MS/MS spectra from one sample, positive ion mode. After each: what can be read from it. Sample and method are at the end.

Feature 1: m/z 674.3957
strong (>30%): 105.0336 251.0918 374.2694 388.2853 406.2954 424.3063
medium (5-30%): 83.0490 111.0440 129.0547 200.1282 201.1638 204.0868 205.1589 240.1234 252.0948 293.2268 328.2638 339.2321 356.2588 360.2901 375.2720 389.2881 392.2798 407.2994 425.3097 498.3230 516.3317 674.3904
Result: Ion formula probably C37H56NO10+. Retention 20.5 min.
Peak formulas, by exact mass: 83.0490 C5H7O+ | 105.0336 C7H5O+ | 111.0440 C6H7O2+ | 129.0547 C6H9O3+ | 200.1282 C10H18NO3+ | 201.1638 C15H21+ | 204.0868 C8H14NO5+ | 205.1589 C14H21O+ | 240.1234 C12H18NO4+ | 251.0918 C13H15O5+ | 293.2268 C22H29+ | 328.2638 C22H34NO+ | 339.2321 C23H31O2+ | 356.2588 C23H34NO2+ | 360.2901 C23H38NO2+ | 374.2694 C23H36NO3+ | 388.2853 C24H38NO3+ | 392.2798 C23H38NO4+ | 406.2954 C24H40NO4+ | 424.3063 C24H42NO5+ | 498.3230 C30H44NO5+ (loss of C7H12O5) | 516.3317 C30H46NO6+ (loss of C7H10O4) | 674.3904 C37H56NO10+ precursor

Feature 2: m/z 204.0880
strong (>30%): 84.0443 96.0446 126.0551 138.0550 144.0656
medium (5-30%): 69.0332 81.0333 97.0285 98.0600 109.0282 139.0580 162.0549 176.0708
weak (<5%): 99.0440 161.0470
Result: The ion is C8H14NO5+. This scan alone may not settle the call. Retention 20.5 min.
Peak formulas, by exact mass: 69.0332 C4H5O+ (loss of C4H9NO4) | 81.0333 C5H5O+ (loss of C3H9NO4) | 84.0443 C4H6NO+ (loss of C4H8O4) | 96.0446 C5H6NO+ (loss of C3H8O4) | 97.0285 C5H5O2+ (loss of C3H9NO3) | 98.0600 C5H8NO+ (loss of C3H6O4) | 99.0440 C5H7O2+ (loss of C3H7NO3) | 109.0282 C6H5O2+ (loss of C2H9NO3) | 126.0551 C6H8NO2+ (loss of C2H6O3) | 138.0550 C7H8NO2+ (loss of CH6O3) | 144.0656 C6H10NO3+ (loss of C2H4O2)

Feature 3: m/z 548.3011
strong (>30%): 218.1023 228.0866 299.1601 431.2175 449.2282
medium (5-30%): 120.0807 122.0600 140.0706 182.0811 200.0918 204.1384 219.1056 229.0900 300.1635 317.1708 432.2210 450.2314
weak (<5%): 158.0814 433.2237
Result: Tentatively Detoxin D1, CCC(C)C(=O)NC(Cc1ccccc1)C(=O)OC(CC(=O)O)C1C(OC(C)=O)CCN1C(=O)C(N)C(C)C or a related isomer (C28H41N3O8, [M+H]+). Retention 20.6 min.
Candidates for C28H41N3O8 [M+H]+, with the chance of each: Detoxin D1, CCC(C)C(=O)NC(Cc1ccccc1)C(=O)OC(CC(=O)O)C1C(OC(C)=O)CCN1C(=O)C(N)C(C)C: 0.27 | CCCC(N)C(=O)N1CCC(OC(C)=O)C1C(CC(=O)O)OC(=O)C(Cc1ccccc1)NC(=O)C(C)CC: 0.19 | something else: 0.54
Peak formulas, by exact mass: 120.0807 C8H10N+ | 122.0600 C7H8NO+ | 140.0706 C7H10NO2+ | 158.0814 C7H12NO3+ | 182.0811 C9H12NO3+ | 200.0918 C9H14NO4+ | 204.1384 C13H18NO+ | 218.1023 C9H16NO5+ | 228.0866 C10H14NO5+ | 299.1601 C14H23N2O5+ | 317.1708 C14H25N2O6+ | 431.2175 C23H31N2O6+ (loss of C5H11NO2) | 449.2282 C23H33N2O7+ (loss of C5H9NO)

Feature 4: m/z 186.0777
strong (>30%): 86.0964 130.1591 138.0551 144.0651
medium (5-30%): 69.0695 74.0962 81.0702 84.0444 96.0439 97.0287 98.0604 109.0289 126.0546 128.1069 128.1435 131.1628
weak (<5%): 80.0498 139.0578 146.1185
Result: Likely formula C8H11NO4 ([M+H]+, ion C8H12NO4+). Retention 20.6 min.
Peak formulas, by exact mass: 69.0695 C5H9+ (loss of C3H3NO4) | 80.0498 C5H6N+ (loss of C3H6O4) | 81.0702 C6H9+ (loss of C2H3NO4) | 84.0444 C4H6NO+ (loss of C4H6O3) | 86.0964 C5H12N+ (loss of C3O4) | 96.0439 C5H6NO+ (loss of C3H6O3) | 97.0287 C5H5O2+ (loss of C3H7NO2) | 98.0604 C5H8NO+ (loss of C3H4O3) | 109.0289 C6H5O2+ (loss of C2H7NO2) | 126.0546 C6H8NO2+ (loss of C2H4O2) | 138.0551 C7H8NO2+ (loss of CH4O2) | 144.0651 C6H10NO3+ (loss of C2H2O)

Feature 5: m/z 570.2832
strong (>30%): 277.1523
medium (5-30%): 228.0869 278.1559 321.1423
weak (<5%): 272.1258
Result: Likely formula C28H41N3O8 ([M+Na]+, ion C28H41N3NaO8+). Retention 20.6 min.
Candidates for C28H41N3O8 [M+Na]+, with the chance of each: Detoxin D1, CCC(C)C(=O)NC(Cc1ccccc1)C(=O)OC(CC(=O)O)C1C(OC(C)=O)CCN1C(=O)C(N)C(C)C: 0.46 | CCCC(N)C(=O)N1CCC(OC(C)=O)C1C(CC(=O)O)OC(=O)C(Cc1ccccc1)NC(=O)C(C)CC: 0.16 | something else: 0.38
Peak formulas, by exact mass: 228.0869 C10H14NO5+ | 277.1523 C13H22N2NaO3+

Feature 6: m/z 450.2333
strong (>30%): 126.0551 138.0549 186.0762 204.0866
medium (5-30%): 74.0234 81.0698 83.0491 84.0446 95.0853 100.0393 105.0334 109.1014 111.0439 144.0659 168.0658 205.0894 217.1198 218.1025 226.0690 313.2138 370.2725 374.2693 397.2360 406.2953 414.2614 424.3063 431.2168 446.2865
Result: Low-mass fragments fit 144.0659 C6H10NO3+, 109.1014 C8H13+, 100.0393 C4H6NO2+, 95.0853 C7H11+, 84.0446 C4H6NO+, 81.0698 C6H9+, 74.0234 C2H4NO2+. Formula: undetermined. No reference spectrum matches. Retention 20.6 min.

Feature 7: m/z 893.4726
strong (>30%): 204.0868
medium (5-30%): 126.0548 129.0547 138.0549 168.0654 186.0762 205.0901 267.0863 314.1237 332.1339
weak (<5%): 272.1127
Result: Tentatively Brasilicardin A, COC(CC1C(C)=CCC2C1(C)CCC1C(C)(C)C(O)C(OC3OC(C)C(OC(=O)c4cccc(O)c4)C(OC4OC(CO)C(O)C(O)C4NC(C)=O)C3O)CC12C)C(N)C(=O)O or a related isomer (C45H68N2O16, [M+H]+). Retention 20.7 min.
Candidates for C45H68N2O16 [M+H]+, with the chance of each: Brasilicardin A, COC(CC1C(C)=CCC2C1(C)CCC1C(C)(C)C(O)C(OC3OC(C)C(OC(=O)c4cccc(O)c4)C(OC4OC(CO)C(O)C(O)C4NC(C)=O)C3O)CC12C)C(N)C(=O)O: 0.25 | something else: 0.75
Peak formulas, by exact mass: 126.0548 C6H8NO2+ | 129.0547 C6H9O3+ | 138.0549 C7H8NO2+ | 168.0654 C8H10NO3+ | 186.0762 C8H12NO4+ | 204.0868 C8H14NO5+ | 267.0863 C13H15O6+ | 272.1127 C12H18NO6+ | 314.1237 C14H20NO7+ | 332.1339 C14H22NO8+

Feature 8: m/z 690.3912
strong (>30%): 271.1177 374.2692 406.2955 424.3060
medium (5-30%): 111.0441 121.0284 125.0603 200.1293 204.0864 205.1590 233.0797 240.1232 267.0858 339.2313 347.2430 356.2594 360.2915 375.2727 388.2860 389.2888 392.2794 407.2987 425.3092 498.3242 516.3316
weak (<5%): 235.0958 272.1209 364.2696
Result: Likely formula C37H55NO11 ([M+H]+, ion C37H56NO11+). Retention 20.8 min.
Peak formulas, by exact mass: 111.0441 C6H7O2+ | 121.0284 C7H5O2+ | 125.0603 C7H9O2+ | 200.1293 C10H18NO3+ | 204.0864 C8H14NO5+ | 205.1590 C14H21O+ | 233.0797 C13H13O4+ | 235.0958 C13H15O4+ | 240.1232 C12H18NO4+ | 267.0858 C13H15O6+ | 271.1177 C13H19O6+ | 339.2313 C23H31O2+ | 347.2430 C18H35O6+ | 356.2594 C23H34NO2+ | 360.2915 C23H38NO2+ | 364.2696 C18H38NO6+ | 374.2692 C23H36NO3+ | 388.2860 C24H38NO3+ | 392.2794 C23H38NO4+ | 406.2955 C24H40NO4+ | 424.3060 C24H42NO5+ | 516.3316 C30H46NO6+ (loss of C7H10O5)

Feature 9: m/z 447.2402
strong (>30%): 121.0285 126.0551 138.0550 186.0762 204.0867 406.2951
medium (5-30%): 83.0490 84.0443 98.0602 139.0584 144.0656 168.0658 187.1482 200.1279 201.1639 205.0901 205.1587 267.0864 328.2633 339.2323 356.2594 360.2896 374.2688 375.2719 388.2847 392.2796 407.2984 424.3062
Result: Low-mass fragments fit 144.0656 C6H10NO3+, 84.0443 C4H6NO+. Formula: undetermined. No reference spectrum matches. Retention 20.8 min.

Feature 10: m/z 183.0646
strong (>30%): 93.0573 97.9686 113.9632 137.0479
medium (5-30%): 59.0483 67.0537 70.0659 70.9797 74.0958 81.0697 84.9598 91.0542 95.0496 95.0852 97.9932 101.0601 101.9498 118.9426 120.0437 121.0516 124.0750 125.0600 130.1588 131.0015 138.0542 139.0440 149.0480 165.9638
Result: Low-mass fragments fit 95.0852 C7H11+, 91.0542 C7H7+, 81.0697 C6H9+, 67.0537 C5H7+, 59.0483 C3H7O+. Formula: undetermined. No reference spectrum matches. Retention 20.9 min.

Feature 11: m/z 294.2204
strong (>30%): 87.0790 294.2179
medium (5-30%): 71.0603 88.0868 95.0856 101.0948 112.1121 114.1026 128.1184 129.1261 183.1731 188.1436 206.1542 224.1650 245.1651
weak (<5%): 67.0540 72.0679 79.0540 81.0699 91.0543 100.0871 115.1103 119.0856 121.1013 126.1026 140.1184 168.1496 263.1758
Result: Neutral losses: CH5N to 263.1758. Low-mass fragments fit 121.1013 C9H13+, 119.0856 C9H11+, 112.1121 C7H14N+, 95.0856 C7H11+, 91.0543 C7H7+, 88.0868 C3H10N3+, 81.0699 C6H9+, 79.0540 C6H7+, 71.0603 C3H7N2+, 67.0540 C5H7+. Formula candidates: C16H28N3O2+ (100% of fragment height). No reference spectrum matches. Retention 20.9 min.

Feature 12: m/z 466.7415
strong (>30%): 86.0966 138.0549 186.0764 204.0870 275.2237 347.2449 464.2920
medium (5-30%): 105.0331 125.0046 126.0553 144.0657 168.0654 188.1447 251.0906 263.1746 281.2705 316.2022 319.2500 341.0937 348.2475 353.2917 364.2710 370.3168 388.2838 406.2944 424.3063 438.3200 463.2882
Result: Low-mass fragments fit 144.0657 C6H10NO3+, 86.0966 C5H12N+. Often a marker: 86.0966 (leucine or isoleucine immonium); isomers are possible. Formula: undetermined. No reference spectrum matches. Retention 20.9 min.

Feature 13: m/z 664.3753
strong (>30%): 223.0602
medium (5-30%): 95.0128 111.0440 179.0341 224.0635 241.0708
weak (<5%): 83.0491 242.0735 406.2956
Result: Low-mass fragments fit 95.0128 C5H3O2+. Formula candidates: C35H54NO11+ (97% of fragment height). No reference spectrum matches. Retention 21.0 min.

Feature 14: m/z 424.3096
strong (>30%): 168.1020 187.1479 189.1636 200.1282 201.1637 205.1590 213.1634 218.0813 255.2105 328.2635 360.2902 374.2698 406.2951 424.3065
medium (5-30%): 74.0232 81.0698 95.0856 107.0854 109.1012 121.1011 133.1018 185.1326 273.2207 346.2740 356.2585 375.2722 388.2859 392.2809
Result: Tentatively Brasilicardin C aglycone, COC(CC1C(C)=CCC2C1(C)CCC1C(C)(C)C(O)C(O)CC12C)C(N)C(=O)O or a related isomer (C24H41NO5, [M+H]+). Retention 21.1 min.
Candidates for C24H41NO5 [M+H]+, with the chance of each: Brasilicardin C aglycone, COC(CC1C(C)=CCC2C1(C)CCC1C(C)(C)C(O)C(O)CC12C)C(N)C(=O)O: 0.21 | something else: 0.79
Peak formulas, by exact mass: 74.0232 C2H4NO2+ | 81.0698 C6H9+ | 95.0856 C7H11+ | 107.0854 C8H11+ | 109.1012 C8H13+ | 121.1011 C9H13+ | 133.1018 C10H13+ | 168.1020 C9H14NO2+ | 185.1326 C14H17+ | 187.1479 C14H19+ | 189.1636 C14H21+ | 200.1282 C10H18NO3+ | 201.1637 C15H21+ | 205.1590 C14H21O+ | 213.1634 C16H21+ | 218.0813 C12H12NO3+ | 273.2207 C19H29O+ (loss of C5H13NO4) | 328.2635 C22H34NO+ (loss of C2H8O4) | 346.2740 C22H36NO2+ (loss of C2H6O3) | 356.2585 C23H34NO2+ (loss of CH8O3) | 360.2902 C23H38NO2+ (loss of CH2O2 + H2O) | 374.2698 C23H36NO3+ (loss of CH6O2) | 388.2859 C24H38NO3+ (loss of 2 H2O) | 392.2809 C23H38NO4+ (loss of CH4O) | 406.2951 C24H40NO4+ (loss of H2O) | 424.3065 C24H42NO5+ precursor

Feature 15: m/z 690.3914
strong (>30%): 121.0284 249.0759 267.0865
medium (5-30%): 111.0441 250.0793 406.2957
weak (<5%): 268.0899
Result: Formula candidates: C37H56NO11+ (93% of fragment height). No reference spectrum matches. Retention 21.2 min.

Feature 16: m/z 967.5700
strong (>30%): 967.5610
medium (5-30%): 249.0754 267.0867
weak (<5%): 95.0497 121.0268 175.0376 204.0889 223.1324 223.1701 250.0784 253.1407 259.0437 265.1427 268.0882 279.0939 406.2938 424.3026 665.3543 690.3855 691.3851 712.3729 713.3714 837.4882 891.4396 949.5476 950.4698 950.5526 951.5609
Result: Neutral losses: H2O to 949.5476. Low-mass fragments fit 95.0497 C6H7O+. Formula: undetermined. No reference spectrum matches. Retention 21.3 min.

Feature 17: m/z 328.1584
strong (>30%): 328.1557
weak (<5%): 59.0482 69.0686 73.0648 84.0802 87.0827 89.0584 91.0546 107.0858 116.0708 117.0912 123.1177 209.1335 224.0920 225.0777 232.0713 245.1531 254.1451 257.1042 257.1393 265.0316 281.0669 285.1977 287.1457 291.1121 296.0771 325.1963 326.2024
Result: Ion formula probably C14H27NNaO4S+. This ion alone may not settle the call. Retention 21.3 min.

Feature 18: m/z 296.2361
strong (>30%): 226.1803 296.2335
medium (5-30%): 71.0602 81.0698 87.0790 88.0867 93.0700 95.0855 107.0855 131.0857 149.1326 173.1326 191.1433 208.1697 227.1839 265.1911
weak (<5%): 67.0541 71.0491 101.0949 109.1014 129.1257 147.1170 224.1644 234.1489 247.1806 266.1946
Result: Neutral losses: CH5N to 265.1911. Low-mass fragments fit 173.1326 C13H17+, 149.1326 C11H17+, 131.0857 C10H11+, 107.0855 C8H11+, 95.0855 C7H11+, 93.0700 C7H9+, 88.0867 C3H10N3+, 81.0698 C6H9+, 71.0602 C3H7N2+, 67.0541 C5H7+. Formula candidates: C16H30N3O2+ (92% of fragment height). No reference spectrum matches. Retention 21.3 min.

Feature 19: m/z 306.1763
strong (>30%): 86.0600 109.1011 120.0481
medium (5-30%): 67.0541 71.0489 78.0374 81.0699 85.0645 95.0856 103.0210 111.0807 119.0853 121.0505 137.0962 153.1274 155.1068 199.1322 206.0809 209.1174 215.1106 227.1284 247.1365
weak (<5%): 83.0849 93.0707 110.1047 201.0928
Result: Likely formula C14H27NO4S ([M+H]+, ion C14H28NO4S+). Retention 21.3 min.
Peak formulas, by exact mass: 67.0541 C5H7+ | 71.0489 C4H7O+ | 78.0374 C2H8NS+ | 81.0699 C6H9+ | 83.0849 C6H11+ | 85.0645 C5H9O+ | 86.0600 C4H8NO+ | 93.0707 C7H9+ | 95.0856 C7H11+ | 103.0210 C4H7OS+ | 109.1011 C8H13+ (loss of C6H15NO4S) | 111.0807 C7H11O+ (loss of C7H17NO3S) | 119.0853 C9H11+ (loss of C5H17NO4S) | 120.0481 C4H10NOS+ (loss of C10H18O3) | 137.0962 C9H13O+ (loss of C5H15NO3S) | 153.1274 C10H17O+ (loss of C4H11NO3S) | 155.1068 C9H15O2+ (loss of C5H13NO2S) | 199.1322 C11H19O3+ (loss of C3H9NOS) | 209.1174 C12H17O3+ (loss of C2H11NOS) | 215.1106 C11H19O2S+ (loss of C3H9NO2) | 227.1284 C12H19O4+ (loss of C2H9NS) | 247.1365 C12H23O3S+ (loss of C2H5NO)

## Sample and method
Organism: Nocardia
Mass spectrometer: maXis
Preparation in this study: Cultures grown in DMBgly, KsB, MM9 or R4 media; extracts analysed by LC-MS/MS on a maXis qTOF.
Medium: MM9
Strain: IFM0406
Dataset: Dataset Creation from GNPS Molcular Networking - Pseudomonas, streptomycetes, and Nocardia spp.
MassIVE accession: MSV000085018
